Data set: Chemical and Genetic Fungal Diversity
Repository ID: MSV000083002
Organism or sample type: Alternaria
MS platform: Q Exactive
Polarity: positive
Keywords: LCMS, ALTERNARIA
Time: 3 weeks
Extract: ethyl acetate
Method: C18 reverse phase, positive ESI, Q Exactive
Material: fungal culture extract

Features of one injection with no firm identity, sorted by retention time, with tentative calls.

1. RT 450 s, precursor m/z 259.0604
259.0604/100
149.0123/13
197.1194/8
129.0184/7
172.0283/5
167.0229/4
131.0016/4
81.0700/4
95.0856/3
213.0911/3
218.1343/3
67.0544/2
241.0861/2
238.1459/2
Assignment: Tentative composition C14H11O5+. This spectrum alone may not be enough to confirm it.

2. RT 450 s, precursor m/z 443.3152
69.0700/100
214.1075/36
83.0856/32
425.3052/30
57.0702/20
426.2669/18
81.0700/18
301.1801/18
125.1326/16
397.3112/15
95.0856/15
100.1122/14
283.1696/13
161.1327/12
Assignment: Tentative composition C28H43O4+.
Peak assignments: m/z 57.0702 C4H9+; m/z 69.0700 C5H9+; m/z 81.0700 C6H9+; m/z 83.0856 C6H11+; m/z 95.0856 C7H11+; m/z 125.1326 C9H17+; m/z 161.1327 C12H17+; m/z 283.1696 C19H23O2+; m/z 301.1801 C19H25O3+; m/z 397.3112 C27H41O2+; m/z 425.3052 C28H41O3+

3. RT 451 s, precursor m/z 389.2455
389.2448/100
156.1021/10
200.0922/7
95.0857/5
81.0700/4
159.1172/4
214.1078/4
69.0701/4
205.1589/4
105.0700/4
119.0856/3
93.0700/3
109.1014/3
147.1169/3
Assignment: The ion is C25H34NaO2+. Another ion of the same compound would help confirm this.
Peak assignments: m/z 69.0701 C5H9+; m/z 81.0700 C6H9+; m/z 93.0700 C7H9+; m/z 95.0857 C7H11+; m/z 105.0700 C8H9+; m/z 109.1014 C8H13+; m/z 119.0856 C9H11+; m/z 147.1169 C11H15+; m/z 159.1172 C12H15+; m/z 205.1589 C14H21O+; m/z 389.2448 C25H34NaO2+ precursor

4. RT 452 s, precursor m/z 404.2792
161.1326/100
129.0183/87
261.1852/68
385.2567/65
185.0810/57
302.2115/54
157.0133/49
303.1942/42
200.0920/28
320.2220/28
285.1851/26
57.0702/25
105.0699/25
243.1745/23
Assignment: Tentative composition C24H38NO4+. Another ion of the same compound would help confirm this.
Peak assignments: m/z 57.0702 C4H9+; m/z 105.0699 C8H9+; m/z 129.0183 C5H5O4+; m/z 161.1326 C12H17+; m/z 185.0810 C9H13O4+; m/z 200.0920 C9H14NO4+; m/z 243.1745 C17H23O+; m/z 261.1852 C17H25O2+; m/z 285.1851 C19H25O2+; m/z 302.2115 C19H28NO2+; m/z 320.2220 C19H30NO3+

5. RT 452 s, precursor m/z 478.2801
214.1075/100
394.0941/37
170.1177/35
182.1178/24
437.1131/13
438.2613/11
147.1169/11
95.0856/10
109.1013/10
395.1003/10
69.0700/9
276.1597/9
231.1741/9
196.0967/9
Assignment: Small ions: 170.1177 C9H16NO2+, 147.1169 C11H15+, 109.1013 C8H13+, 95.0856 C7H11+, 69.0700 C5H9+. No formula scored well. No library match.

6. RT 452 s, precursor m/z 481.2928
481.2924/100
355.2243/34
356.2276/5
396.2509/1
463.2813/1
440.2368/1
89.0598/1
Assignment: Likely formula C28H42O5 ([M+Na]+, ion C28H42NaO5+). Likely class: Prenol lipids.
Peak assignments: m/z 355.2243 C21H32NaO3+; m/z 481.2924 C28H42NaO5+ precursor
Candidates for C28H42O5 [M+Na]+, with the chance of each: 0.30 Chaxine B, CC(C)C(C)C=CC(C)C1CCC2C(=CC(=O)OC3(C)CCC(O)CC3=O)C(=O)CCC21C; 0.05 CC(C)C(C)C=CC(C)C1CCC2C(=CC(=O)OC3CCC(C)(O)C(=O)C3)C(=O)CCC21C; 0.65 not listed

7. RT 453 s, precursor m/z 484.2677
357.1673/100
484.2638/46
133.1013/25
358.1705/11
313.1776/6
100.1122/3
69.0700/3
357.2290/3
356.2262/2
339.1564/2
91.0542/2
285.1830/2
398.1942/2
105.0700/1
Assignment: Ranked ion formulas (unconfirmed): C21H43NO9P+, score 0.56; C23H43KNO7+, score 0.17. The first would be C21H42NO9P as [M+H]+. Assuming C21H43NO9P+: peaks explained: 357.1673 C14H30O8P+, 313.1776 C13H30O6P+, 133.1013 C10H13+. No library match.

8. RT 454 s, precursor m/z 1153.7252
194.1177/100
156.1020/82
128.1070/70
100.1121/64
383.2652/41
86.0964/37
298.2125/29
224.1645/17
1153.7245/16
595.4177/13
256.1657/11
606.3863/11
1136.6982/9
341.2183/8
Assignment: Likely formula C59H96N10O13 ([M+H]+, ion C59H97N10O13+).
Peak assignments: m/z 86.0964 C5H12N+; m/z 100.1121 C6H14N+; m/z 128.1070 C7H14NO+; m/z 156.1020 C8H14NO2+; m/z 194.1177 C11H16NO2+; m/z 224.1645 C13H22NO2+; m/z 256.1657 C12H22N3O3+; m/z 298.2125 C15H28N3O3+; m/z 1136.6982 C59H94N9O13+; m/z 1153.7245 C59H97N10O13+ precursor

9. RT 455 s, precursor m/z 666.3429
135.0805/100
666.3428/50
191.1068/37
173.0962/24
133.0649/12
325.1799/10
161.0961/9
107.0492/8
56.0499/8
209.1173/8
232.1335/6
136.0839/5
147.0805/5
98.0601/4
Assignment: Tentative composition C41H48NO7+.
Peak assignments: m/z 56.0499 C3H6N+; m/z 107.0492 C7H7O+; m/z 133.0649 C9H9O+; m/z 135.0805 C9H11O+; m/z 147.0805 C10H11O+; m/z 161.0961 C11H13O+; m/z 173.0962 C12H13O+; m/z 191.1068 C12H15O2+; m/z 209.1173 C12H17O3+; m/z 232.1335 C14H18NO2+; m/z 325.1799 C21H25O3+; m/z 666.3428 C41H48NO7+ precursor

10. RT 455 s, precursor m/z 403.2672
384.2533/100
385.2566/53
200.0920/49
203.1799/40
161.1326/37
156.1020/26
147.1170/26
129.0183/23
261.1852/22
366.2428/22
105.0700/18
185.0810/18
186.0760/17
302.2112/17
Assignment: Precursor loses H2O to 385.2566. Small ions: 161.1326 C12H17+, 156.1020 C8H14NO2+, 147.1170 C11H15+, 129.0183 C5H5O4+, 105.0700 C8H9+. No formula scored well. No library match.

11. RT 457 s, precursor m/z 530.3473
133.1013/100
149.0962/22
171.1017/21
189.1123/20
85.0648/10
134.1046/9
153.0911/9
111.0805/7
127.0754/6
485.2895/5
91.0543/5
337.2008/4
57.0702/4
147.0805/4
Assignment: Likely formula C31H44O6 ([M+NH4]+, ion C31H48NO6+). Likely class: Benzene and substituted derivatives.
Peak assignments: m/z 57.0702 C4H9+; m/z 85.0648 C5H9O+; m/z 91.0543 C7H7+; m/z 111.0805 C7H11O+; m/z 127.0754 C7H11O2+; m/z 133.1013 C10H13+; m/z 149.0962 C10H13O+; m/z 153.0911 C9H13O2+; m/z 171.1017 C9H15O3+; m/z 189.1123 C9H17O4+; m/z 337.2008 C19H29O5+; m/z 485.2895 C29H41O6+

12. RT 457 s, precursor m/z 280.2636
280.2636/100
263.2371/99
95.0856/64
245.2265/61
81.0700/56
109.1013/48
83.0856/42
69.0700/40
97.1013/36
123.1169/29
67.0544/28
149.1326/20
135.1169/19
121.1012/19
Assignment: Tentatively the lipid FA 18:2 amide (C18H33NO, [M+H]+).
Peak assignments: m/z 67.0544 C5H7+; m/z 69.0700 C5H9+; m/z 81.0700 C6H9+; m/z 83.0856 C6H11+; m/z 95.0856 C7H11+; m/z 97.1013 C7H13+; m/z 109.1013 C8H13+; m/z 121.1012 C9H13+; m/z 123.1169 C9H15+; m/z 135.1169 C10H15+; m/z 149.1326 C11H17+; m/z 245.2265 C18H29+; m/z 263.2371 C18H31O+; m/z 280.2636 C18H34NO+ precursor

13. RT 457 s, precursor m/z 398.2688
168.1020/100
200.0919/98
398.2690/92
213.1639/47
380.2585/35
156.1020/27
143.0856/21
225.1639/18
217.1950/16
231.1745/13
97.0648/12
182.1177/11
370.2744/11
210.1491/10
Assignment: Tentative composition C25H36NO3+.
Peak assignments: m/z 97.0648 C6H9O+; m/z 143.0856 C11H11+; m/z 156.1020 C8H14NO2+; m/z 168.1020 C9H14NO2+; m/z 182.1177 C10H16NO2+; m/z 210.1491 C12H20NO2+; m/z 213.1639 C16H21+; m/z 217.1950 C16H25+; m/z 225.1639 C17H21+; m/z 231.1745 C16H23O+; m/z 370.2744 C24H36NO2+; m/z 380.2585 C25H34NO2+; m/z 398.2690 C25H36NO3+ precursor

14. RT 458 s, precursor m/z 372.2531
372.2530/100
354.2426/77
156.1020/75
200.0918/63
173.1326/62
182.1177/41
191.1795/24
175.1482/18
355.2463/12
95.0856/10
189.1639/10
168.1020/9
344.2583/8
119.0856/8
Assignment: Likely formula C23H33NO3 ([M+H]+, ion C23H34NO3+). A better scan would help confirm this.
Peak assignments: m/z 95.0856 C7H11+; m/z 119.0856 C9H11+; m/z 156.1020 C8H14NO2+; m/z 168.1020 C9H14NO2+; m/z 173.1326 C13H17+; m/z 175.1482 C13H19+; m/z 182.1177 C10H16NO2+; m/z 189.1639 C14H21+; m/z 191.1795 C14H23+; m/z 344.2583 C22H34NO2+; m/z 354.2426 C23H32NO2+; m/z 372.2530 C23H34NO3+ precursor

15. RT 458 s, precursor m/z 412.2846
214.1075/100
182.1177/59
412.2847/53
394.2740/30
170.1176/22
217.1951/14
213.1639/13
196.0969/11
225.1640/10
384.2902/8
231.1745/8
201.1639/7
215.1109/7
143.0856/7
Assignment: The ion is C26H38NO3+. Likely class: Prenol lipids.
Peak assignments: m/z 143.0856 C11H11+; m/z 170.1176 C9H16NO2+; m/z 182.1177 C10H16NO2+; m/z 196.0969 C10H14NO3+; m/z 201.1639 C15H21+; m/z 213.1639 C16H21+; m/z 217.1951 C16H25+; m/z 225.1640 C17H21+; m/z 231.1745 C16H23O+; m/z 384.2902 C25H38NO2+; m/z 394.2740 C26H36NO2+; m/z 412.2847 C26H38NO3+ precursor
